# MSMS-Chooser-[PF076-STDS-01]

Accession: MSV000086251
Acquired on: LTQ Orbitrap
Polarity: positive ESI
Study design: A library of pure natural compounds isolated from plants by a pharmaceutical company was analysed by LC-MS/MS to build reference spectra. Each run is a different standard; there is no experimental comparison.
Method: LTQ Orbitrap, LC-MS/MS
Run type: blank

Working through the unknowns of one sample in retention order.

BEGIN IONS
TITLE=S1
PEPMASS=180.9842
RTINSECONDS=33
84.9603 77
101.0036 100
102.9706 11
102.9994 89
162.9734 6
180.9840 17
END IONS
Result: Reads as inorganic or metal-containing ion.

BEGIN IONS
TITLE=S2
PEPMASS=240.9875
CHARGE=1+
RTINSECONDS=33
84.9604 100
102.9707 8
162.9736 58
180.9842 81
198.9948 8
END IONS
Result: Reads as inorganic or metal-containing ion.

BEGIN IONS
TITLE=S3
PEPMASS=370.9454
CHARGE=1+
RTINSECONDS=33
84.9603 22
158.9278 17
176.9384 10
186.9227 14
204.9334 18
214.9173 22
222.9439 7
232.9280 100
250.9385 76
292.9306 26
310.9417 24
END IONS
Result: Reads as inorganic or metal-containing ion.

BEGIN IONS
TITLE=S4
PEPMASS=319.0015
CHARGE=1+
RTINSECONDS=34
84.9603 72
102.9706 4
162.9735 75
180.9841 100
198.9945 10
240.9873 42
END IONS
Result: Reads as inorganic or metal-containing ion.

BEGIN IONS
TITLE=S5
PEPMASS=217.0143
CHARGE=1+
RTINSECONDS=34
61.0115 18 C2H5S+
139.0003 4 C4H4NaO4+ (C2H6OS lost)
157.0109 100 C4H6NaO5+ (C2H4S lost)
217.0143 18 C6H10NaO5S+ precursor
END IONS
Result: Tentative composition C6H10NaO5S+. This spectrum alone may not be enough to confirm it.

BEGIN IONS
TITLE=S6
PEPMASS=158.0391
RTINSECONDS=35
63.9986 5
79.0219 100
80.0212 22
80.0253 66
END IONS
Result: Likely formula C4H12O2S2 ([M+H]+, ion C4H13O2S2+). What was isolated is the M+1 isotope of that ion.

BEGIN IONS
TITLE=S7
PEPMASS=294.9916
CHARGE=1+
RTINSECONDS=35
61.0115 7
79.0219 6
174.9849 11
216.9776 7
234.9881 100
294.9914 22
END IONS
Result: Reads as inorganic or metal-containing ion.

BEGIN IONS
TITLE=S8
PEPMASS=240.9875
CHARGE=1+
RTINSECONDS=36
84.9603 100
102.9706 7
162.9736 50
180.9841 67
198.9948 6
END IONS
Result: Reads as inorganic or metal-containing ion.

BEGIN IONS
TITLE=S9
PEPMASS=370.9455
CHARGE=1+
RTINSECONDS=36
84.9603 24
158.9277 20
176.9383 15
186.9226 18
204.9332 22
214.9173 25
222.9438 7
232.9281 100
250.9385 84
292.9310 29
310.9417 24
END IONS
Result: Reads as inorganic or metal-containing ion.

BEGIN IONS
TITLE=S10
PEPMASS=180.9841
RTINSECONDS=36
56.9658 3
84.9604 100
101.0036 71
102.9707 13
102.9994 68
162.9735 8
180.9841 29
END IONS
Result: Reads as inorganic or metal-containing ion.

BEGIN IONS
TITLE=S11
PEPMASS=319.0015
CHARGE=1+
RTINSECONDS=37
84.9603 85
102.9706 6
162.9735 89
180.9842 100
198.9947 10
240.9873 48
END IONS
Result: Reads as inorganic or metal-containing ion.

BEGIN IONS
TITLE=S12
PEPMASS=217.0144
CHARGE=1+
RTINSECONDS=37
61.0115 18 C2H5S+
139.0000 4
157.0110 100 C4H6NaO5+ (C2H4S lost)
199.0040 4
217.0143 18 C6H10NaO5S+ precursor
END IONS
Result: Tentative composition C6H10NaO5S+. This spectrum alone may not be enough to confirm it.

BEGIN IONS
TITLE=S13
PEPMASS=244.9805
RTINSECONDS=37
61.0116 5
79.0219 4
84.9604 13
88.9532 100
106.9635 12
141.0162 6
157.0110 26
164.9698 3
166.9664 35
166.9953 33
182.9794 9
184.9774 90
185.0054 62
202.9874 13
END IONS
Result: Reads as inorganic or metal-containing ion.

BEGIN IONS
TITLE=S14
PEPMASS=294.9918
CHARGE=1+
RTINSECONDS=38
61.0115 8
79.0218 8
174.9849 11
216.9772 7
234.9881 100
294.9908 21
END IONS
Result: Reads as inorganic or metal-containing ion.

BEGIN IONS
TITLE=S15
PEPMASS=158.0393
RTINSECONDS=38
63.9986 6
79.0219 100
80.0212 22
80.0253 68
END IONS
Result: Likely formula C4H12O2S2 ([M+H]+, ion C4H13O2S2+). What was isolated is the M+1 isotope of that ion.
